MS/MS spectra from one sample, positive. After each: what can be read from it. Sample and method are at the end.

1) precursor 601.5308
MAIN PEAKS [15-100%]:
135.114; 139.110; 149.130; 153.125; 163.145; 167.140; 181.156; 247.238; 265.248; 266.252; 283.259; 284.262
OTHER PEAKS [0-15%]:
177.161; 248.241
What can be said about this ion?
No formula scored well. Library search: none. Retention time: 7.0 min.

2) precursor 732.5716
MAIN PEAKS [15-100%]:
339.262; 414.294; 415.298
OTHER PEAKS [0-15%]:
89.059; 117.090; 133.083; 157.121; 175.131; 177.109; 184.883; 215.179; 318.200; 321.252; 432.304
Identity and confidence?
Ion formula probably C44H78NO7+. This scan alone may not settle the call. Retention time: 9.0 min.

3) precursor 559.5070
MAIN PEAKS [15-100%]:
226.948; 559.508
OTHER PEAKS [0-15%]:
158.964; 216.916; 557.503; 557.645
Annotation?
Reads as inorganic or metal-containing ion. Retention time: 11.1 min.

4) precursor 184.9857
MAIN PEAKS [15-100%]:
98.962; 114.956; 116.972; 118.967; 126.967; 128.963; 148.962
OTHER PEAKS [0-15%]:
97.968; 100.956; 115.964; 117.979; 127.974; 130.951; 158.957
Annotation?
Reads as inorganic or metal-containing ion. Retention time: 12.2 min.

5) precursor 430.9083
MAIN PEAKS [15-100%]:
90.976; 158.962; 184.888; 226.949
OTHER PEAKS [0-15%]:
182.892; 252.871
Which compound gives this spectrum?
Reads as inorganic or metal-containing ion. Retention time: 12.1 min.

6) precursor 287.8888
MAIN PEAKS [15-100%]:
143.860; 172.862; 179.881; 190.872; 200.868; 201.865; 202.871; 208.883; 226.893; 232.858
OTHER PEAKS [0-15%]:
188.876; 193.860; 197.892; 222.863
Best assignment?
Reads as inorganic or metal-containing ion. Retention time: 12.4 min.

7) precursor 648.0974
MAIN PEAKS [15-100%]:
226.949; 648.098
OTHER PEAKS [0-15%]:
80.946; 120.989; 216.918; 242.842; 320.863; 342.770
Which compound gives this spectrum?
Reads as inorganic or metal-containing ion. This scan alone may not settle the call. Retention time: 10.2 min.

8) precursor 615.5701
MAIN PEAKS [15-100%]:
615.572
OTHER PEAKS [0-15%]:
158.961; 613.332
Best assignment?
Reads as inorganic or metal-containing ion. This scan alone may not settle the call. Retention time: 11.7 min.

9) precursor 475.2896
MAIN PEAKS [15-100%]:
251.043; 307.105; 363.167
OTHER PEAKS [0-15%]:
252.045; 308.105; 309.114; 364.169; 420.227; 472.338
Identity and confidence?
Ion formula probably C28H43O4S+. This ion alone may not settle the call. Much of the strong signal is not assigned to this ion. Retention time: 7.7 min.

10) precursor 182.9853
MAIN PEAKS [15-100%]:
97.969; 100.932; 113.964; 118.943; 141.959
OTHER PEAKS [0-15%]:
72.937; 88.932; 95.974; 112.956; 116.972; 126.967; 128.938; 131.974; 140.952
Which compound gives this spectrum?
Reads as inorganic or metal-containing ion. Retention time: 12.4 min.

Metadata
Organism or sample type: Homo sapiens
Acquired on: maXis
Preparation in this study: Feces extracted in 50% MeOH with sulfamethazine, diluted 10x, C18 reversed-phase UHPLC on a Bruker maXis Impact QTOF.
Material: feces
Method: C18 RP-UHPLC, Bruker maXis Impact
Clinical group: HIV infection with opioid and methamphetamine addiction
Treatment: no buffer
Extract: 50% methanol
Title: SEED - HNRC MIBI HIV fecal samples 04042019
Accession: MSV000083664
